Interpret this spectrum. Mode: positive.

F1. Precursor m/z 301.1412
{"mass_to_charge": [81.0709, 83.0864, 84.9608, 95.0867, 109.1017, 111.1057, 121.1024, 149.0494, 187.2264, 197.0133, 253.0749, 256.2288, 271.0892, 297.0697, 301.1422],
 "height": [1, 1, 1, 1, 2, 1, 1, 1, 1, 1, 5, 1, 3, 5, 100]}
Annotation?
Tentative composition C18H21O4+. A better scan would help confirm this. Eluted at 6.7 min.

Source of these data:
Organism: Homo sapiens
Instrument: Q Exactive
Study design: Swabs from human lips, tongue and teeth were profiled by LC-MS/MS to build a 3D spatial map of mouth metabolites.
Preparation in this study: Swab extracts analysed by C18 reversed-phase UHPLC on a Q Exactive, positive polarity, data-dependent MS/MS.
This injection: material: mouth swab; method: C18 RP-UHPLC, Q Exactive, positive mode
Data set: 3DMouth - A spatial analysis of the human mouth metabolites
